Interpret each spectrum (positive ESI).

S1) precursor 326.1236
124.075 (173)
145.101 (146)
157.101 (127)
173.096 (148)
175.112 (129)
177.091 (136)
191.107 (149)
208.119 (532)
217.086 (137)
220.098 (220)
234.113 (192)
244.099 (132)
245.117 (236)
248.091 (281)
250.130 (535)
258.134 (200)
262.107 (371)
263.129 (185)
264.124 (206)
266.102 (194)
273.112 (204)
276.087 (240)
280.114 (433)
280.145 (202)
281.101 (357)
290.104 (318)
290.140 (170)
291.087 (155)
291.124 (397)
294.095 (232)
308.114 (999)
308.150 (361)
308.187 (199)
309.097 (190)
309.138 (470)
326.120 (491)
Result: C15H20NO7+; most likely C15H19NO7 as [M+H]+. No structure assigned. Eluted at 233 s.

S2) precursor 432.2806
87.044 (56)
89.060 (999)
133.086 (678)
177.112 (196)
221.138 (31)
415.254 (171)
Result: [M+NH4]+ of C18H38O10, probably Nonaethylene glycol, OCCOCCOCCOCCOCCOCCOCCOCCOCCO. Likely class: Organooxygen compounds. Confidence 0.88. Eluted at 233 s.
Structure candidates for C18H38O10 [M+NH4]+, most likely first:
  Nonaethylene glycol, OCCOCCOCCOCCOCCOCCOCCOCCOCCO: 88%
  something else: 12%
Peak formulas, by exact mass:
  87.044 = C4H7O2+
  89.060 = C4H9O2+
  133.086 = C6H13O3+
  177.112 = C8H17O4+
  415.254 = C18H39O10+ loss of NH3

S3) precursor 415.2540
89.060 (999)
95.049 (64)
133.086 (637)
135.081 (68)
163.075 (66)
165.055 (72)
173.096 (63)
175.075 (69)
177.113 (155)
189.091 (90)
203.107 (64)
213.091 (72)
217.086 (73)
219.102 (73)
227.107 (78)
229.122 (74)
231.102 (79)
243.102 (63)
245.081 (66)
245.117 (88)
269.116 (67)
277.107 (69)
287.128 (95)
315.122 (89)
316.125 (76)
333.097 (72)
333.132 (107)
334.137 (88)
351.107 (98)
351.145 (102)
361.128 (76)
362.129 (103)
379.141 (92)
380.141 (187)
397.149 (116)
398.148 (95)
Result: [M+H]+ of C18H38O10, probably Nonaethylene glycol, OCCOCCOCCOCCOCCOCCOCCOCCOCCO. Confidence 0.83. Eluted at 234 s.
Structure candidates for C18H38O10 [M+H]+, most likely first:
  Nonaethylene glycol, OCCOCCOCCOCCOCCOCCOCCOCCOCCO: 83%
  something else: 17%
Peak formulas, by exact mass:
  89.060 = C4H9O2+
  95.049 = C6H7O+
  133.086 = C6H13O3+
  135.081 = C9H11O+
  163.075 = C10H11O2+
  165.055 = C9H9O3+
  173.096 = C12H13O+
  175.075 = C11H11O2+
  177.113 = C8H17O4+
  189.091 = C12H13O2+
  203.107 = C13H15O2+
  213.091 = C14H13O2+
  217.086 = C13H13O3+
  219.102 = C13H15O3+
  227.107 = C15H15O2+

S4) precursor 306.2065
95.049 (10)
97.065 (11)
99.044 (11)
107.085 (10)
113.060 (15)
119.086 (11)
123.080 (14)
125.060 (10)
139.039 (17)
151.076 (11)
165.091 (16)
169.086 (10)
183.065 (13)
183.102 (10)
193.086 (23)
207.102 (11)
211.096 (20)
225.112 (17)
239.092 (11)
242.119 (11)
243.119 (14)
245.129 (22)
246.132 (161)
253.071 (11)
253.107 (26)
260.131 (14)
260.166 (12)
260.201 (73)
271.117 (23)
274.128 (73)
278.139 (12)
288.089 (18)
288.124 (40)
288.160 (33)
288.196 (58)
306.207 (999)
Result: C18H28NO3+; most likely C18H27NO3 as [M+H]+. No structure assigned. Eluted at 235 s.

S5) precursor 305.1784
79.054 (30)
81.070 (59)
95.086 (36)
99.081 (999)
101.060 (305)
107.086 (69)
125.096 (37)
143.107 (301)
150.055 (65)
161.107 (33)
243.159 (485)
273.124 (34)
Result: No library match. Candidate ion formulas, none certain: C15H29O4S+ (81% of fragment height). The first would be C15H28O4S as [M+H]+. Under C15H29O4S+: assigned ions: 243.159 C13H23O4+, 143.107 C8H15O2+, 107.086 C8H11+, 101.060 C5H9O2+, 99.081 C6H11O+, 81.070 C6H9+. Eluted at 238 s.

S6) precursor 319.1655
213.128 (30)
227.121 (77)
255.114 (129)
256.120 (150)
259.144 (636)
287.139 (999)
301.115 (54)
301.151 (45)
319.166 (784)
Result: C17H23N2O4+; most likely C17H22N2O4 as [M+H]+. No structure assigned. Confidence 0.76. Eluted at 239 s.
Peak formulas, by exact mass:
  256.120 = C15H16N2O2+•
  259.144 = C15H19N2O2+ loss of C2H4O2
  287.139 = C16H19N2O3+ loss of CH4O
  319.166 = precursor

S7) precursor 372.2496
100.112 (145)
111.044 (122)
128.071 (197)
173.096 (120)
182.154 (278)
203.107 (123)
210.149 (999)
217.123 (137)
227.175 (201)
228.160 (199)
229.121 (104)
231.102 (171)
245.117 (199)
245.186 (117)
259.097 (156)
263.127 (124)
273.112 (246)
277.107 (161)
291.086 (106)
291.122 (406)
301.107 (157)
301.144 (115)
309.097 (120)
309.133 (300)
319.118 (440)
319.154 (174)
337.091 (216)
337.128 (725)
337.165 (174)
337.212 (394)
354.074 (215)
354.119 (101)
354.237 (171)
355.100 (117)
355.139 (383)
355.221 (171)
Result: Composition C18H34N3O5+; not identified further. A better scan would help confirm this. Some main peaks are unassigned, so the spectrum may be mixed. Eluted at 239 s.

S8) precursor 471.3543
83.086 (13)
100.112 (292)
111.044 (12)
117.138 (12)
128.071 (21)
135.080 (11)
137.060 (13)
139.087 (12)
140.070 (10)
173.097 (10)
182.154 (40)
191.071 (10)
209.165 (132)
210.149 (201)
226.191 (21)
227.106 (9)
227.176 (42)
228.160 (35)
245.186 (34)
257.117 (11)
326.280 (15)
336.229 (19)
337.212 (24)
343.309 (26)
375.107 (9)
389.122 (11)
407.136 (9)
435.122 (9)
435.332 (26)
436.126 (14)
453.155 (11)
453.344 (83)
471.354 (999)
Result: Tentatively NCCCCCCNC(=O)CCCCC(=O)NCCCCCCNC(=O)CCCCC(=O)O or a related isomer (C24H46N4O5, [M+H]+). Confidence 0.52. Eluted at 240 s.
Structure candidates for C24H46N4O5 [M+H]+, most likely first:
  NCCCCCCNC(=O)CCCCC(=O)NCCCCCCNC(=O)CCCCC(=O)O: 40%
  something else: 60%
Peak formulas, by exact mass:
  83.086 = C6H11+
  100.112 = C6H14N+
  111.044 = C6H7O2+
  117.138 = C6H17N2+
  128.071 = C6H10NO2+
  137.060 = C8H9O2+
  182.154 = C11H20NO+
  209.165 = C12H21N2O+
  210.149 = C12H20NO2+
  226.191 = C12H24N3O+
  227.176 = C12H23N2O2+
  228.160 = C12H22NO3+
  245.186 = C12H25N2O3+
  326.280 = C18H36N3O2+
  435.332 = C24H43N4O3+ loss of 2 H2O
  453.344 = C24H45N4O4+ loss of H2O
  471.354 = precursor

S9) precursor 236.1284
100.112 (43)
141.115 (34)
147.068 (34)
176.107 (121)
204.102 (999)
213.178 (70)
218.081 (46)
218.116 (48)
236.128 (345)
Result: C13H18NO3+; most likely C13H17NO3 as [M+H]+. No structure assigned. Confidence 0.87. Eluted at 240 s.
Peak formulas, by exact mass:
  100.112 = C6H14N+
  176.107 = C11H14NO+ loss of C2H4O2
  204.102 = C12H14NO2+ loss of CH4O
  236.128 = precursor

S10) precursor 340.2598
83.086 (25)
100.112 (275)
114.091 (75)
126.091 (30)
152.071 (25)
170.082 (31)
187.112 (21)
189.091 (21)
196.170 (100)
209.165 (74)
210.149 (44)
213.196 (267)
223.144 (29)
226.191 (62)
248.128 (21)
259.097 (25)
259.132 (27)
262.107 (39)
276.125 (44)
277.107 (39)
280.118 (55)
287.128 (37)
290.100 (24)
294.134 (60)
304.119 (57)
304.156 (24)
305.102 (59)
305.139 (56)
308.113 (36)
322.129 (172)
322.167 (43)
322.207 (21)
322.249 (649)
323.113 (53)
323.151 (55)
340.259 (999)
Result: C18H34N3O3+; most likely C18H33N3O3 as [M+H]+. No structure assigned. Confidence 0.90. Eluted at 242 s.
Structure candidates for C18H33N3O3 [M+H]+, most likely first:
  O=C1CCCCCNC(=O)CCCCC(=O)NCCCCCCN1 (in silico): 17%
  O=C1CCCCCNC(=O)CCCCCNC(=O)CCCCCN1: 12%
  something else: 71%
Peak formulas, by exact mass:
  100.112 = C6H14N+
  114.091 = C6H12NO+
  126.091 = C7H12NO+
  170.082 = C8H12NO3+
  196.170 = C12H22NO+
  209.165 = C12H21N2O+
  210.149 = C12H20NO2+
  213.196 = C12H25N2O+
  223.144 = C12H19N2O2+
  226.191 = C12H24N3O+
  322.249 = C18H32N3O2+ loss of H2O
  340.259 = precursor

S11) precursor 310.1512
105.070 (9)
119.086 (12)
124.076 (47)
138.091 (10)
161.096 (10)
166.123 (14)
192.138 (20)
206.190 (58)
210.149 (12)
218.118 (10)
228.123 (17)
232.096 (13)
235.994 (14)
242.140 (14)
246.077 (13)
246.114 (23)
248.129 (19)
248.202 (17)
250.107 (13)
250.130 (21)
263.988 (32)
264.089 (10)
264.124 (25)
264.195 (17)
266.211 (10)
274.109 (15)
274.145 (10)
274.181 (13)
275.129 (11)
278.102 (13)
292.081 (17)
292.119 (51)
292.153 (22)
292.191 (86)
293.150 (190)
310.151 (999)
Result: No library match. Formula: undetermined. Neutral losses: C2H4O2 to 250.130. Fragments with one fitting formula: 166.123 C10H16NO+, 138.091 C8H12NO+, 124.076 C7H10NO+, 119.086 C9H11+. Eluted at 243 s.

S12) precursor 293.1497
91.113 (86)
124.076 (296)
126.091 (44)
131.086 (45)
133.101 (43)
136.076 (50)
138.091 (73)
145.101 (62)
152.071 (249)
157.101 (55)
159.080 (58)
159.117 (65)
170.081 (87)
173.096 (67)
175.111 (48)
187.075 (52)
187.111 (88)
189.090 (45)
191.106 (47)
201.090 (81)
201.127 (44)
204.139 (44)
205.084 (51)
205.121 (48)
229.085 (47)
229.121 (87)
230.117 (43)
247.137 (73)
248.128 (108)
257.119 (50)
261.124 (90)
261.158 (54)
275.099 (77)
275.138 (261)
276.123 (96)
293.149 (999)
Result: C15H21N2O4+; most likely C15H20N2O4 as [M+H]+. No structure assigned. Confidence 0.81. Eluted at 243 s.
Peak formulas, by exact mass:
  124.076 = C7H10NO+
  126.091 = C7H12NO+
  131.086 = C10H11+
  133.101 = C10H13+
  136.076 = C8H10NO+
  138.091 = C8H12NO+
  145.101 = C11H13+
  152.071 = C8H10NO2+
  157.101 = C12H13+
  159.080 = C11H11O+
  159.117 = C12H15+
  170.081 = C8H12NO3+
  173.096 = C12H13O+
  175.111 = C12H15O+
  187.075 = C12H11O2+
  187.111 = C13H15O+
  189.090 = C12H13O2+
  201.090 = C13H13O2+ loss of C2H8N2O2
  201.127 = C14H17O+ loss of CH4N2O3
  204.139 = C13H18NO+ loss of C2H3NO3
  248.128 = C14H18NO3+ loss of CH3NO
  261.124 = C14H17N2O3+ loss of CH4O
  276.123 = C15H18NO4+ loss of NH3
  293.149 = precursor

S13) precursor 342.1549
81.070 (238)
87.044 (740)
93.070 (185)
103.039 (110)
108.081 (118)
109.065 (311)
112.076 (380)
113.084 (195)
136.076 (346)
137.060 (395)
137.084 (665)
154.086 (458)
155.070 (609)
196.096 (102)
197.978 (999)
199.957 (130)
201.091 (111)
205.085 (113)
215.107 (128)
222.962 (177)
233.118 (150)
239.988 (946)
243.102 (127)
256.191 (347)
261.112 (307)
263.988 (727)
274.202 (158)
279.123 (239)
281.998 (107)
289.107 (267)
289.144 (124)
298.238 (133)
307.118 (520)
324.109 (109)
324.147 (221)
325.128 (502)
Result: Composition C16H24NO7+; not identified further. Confidence 0.99. Eluted at 245 s.
Peak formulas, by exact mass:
  81.070 = C6H9+
  87.044 = C4H7O2+
  93.070 = C7H9+
  103.039 = C4H7O3+
  109.065 = C7H9O+
  137.060 = C8H9O2+
  154.086 = C8H12NO2+
  155.070 = C8H11O3+
  196.096 = C10H14NO3+
  201.091 = C13H13O2+
  215.107 = C14H15O2+
  233.118 = C14H17O3+
  243.102 = C15H15O3+ loss of CH9NO4
  261.112 = C15H17O4+ loss of CH7NO3
  279.123 = C15H19O5+ loss of CH5NO2
  289.107 = C16H17O5+ loss of 2 H2O + NH3
  307.118 = C16H19O6+ loss of H2O + NH3
  325.128 = C16H21O7+ loss of NH3

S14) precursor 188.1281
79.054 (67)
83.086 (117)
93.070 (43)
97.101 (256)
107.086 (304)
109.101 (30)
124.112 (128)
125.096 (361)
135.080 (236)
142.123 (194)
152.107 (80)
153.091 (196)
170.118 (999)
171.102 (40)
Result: Tentatively 9-amino-9-oxononanoic acid, NC(=O)CCCCCCCC(=O)O (C9H17NO3, [M+H]+). Likely class: Fatty Acyls. Confidence 0.53. Eluted at 245 s.
Structure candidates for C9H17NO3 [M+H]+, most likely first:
  9-amino-9-oxononanoic acid, NC(=O)CCCCCCCC(=O)O: 53%
  8-amino-7-oxononanoic acid, CC(N)C(=O)CCCCCC(=O)O: 7%
  8-amino-2-methyl-8-oxooctanoic acid, CC(CCCCCC(N)=O)C(=O)O: 5%
  something else: 35%
Peak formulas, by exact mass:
  79.054 = C6H7+
  83.086 = C6H11+
  93.070 = C7H9+ loss of C2H9NO3
  97.101 = C7H13+ loss of C2H5NO3
  107.086 = C8H11+ loss of CH7NO3
  124.112 = C8H14N+ loss of CH2O2 + H2O
  125.096 = C8H13O+ loss of CH5NO2
  135.080 = C9H11O+ loss of 2 H2O + NH3
  142.123 = C8H16NO+ loss of CH2O2
  152.107 = C9H14NO+ loss of 2 H2O
  153.091 = C9H13O2+ loss of H2O + NH3
  170.118 = C9H16NO2+ loss of H2O
  171.102 = C9H15O3+ loss of NH3

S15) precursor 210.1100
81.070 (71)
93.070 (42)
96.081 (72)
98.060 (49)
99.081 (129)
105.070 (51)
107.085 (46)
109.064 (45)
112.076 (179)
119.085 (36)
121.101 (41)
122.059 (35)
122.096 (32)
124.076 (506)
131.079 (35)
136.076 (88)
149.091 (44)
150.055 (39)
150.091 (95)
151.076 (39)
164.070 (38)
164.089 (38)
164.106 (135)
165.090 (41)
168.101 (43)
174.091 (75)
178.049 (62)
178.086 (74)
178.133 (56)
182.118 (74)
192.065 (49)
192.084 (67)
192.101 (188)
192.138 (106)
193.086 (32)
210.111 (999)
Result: Ion formula probably C9H17NNaO3+. Confidence 0.52. Eluted at 246 s.
Peak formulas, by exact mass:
  81.070 = C6H9+
  93.070 = C7H9+
  96.081 = C6H10N+
  98.060 = C5H8NO+
  99.081 = C6H11O+
  105.070 = C8H9+
  107.085 = C8H11+
  109.064 = C7H9O+
  112.076 = C6H10NO+ loss of C3H7NaO2
  119.085 = C9H11+ loss of H6NNaO3
  121.101 = C9H13+ loss of H4NNaO3
  122.059 = C7H8NO+ loss of C2H9NaO2
  122.096 = C8H12N+ loss of CH5NaO3
  124.076 = C7H10NO+ loss of C2H7NaO2
  136.076 = C8H10NO+ loss of CH7NaO2
  150.091 = C9H12NO+ loss of H5NaO2
  151.076 = C9H11O2+ loss of H6NNaO
  168.101 = C9H14NO2+ loss of H3NaO
  210.111 = precursor

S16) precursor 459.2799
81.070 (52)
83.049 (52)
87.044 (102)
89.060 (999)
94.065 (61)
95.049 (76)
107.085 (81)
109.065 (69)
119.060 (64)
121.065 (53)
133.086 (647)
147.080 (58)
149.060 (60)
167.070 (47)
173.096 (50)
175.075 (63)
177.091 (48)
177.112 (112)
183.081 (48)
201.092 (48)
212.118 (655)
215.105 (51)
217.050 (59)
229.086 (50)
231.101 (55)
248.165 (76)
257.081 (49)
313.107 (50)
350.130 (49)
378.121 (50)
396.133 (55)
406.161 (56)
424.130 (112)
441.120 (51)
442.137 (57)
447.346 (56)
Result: Tentatively decaethylene glycol, OCCOCCOCCOCCOCCOCCOCCOCCOCCOCCO (C20H42O11, [M+H]+). Likely class: Organooxygen compounds. Confidence 0.69. Eluted at 247 s.
Structure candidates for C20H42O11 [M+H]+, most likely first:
  decaethylene glycol, OCCOCCOCCOCCOCCOCCOCCOCCOCCOCCO: 69%
  something else: 31%
Peak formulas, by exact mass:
  81.070 = C6H9+
  83.049 = C5H7O+
  87.044 = C4H7O2+
  89.060 = C4H9O2+
  95.049 = C6H7O+
  107.085 = C8H11+
  109.065 = C7H9O+
  121.065 = C8H9O+
  133.086 = C6H13O3+
  147.080 = C10H11O+
  149.060 = C9H9O2+
  167.070 = C9H11O3+
  173.096 = C12H13O+
  175.075 = C11H11O2+
  177.091 = C11H13O2+
  177.112 = C8H17O4+
  183.081 = C13H11O+
  201.092 = C13H13O2+
  229.086 = C14H13O3+
  231.101 = C14H15O3+

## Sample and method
Source given for the study: environmental samples
Instrument: Q Exactive
Sample metadata: extract: PPL solid-phase extraction, methanol eluate; material: seawater dissolved organic matter extract; setting: dark incubation experiment
Data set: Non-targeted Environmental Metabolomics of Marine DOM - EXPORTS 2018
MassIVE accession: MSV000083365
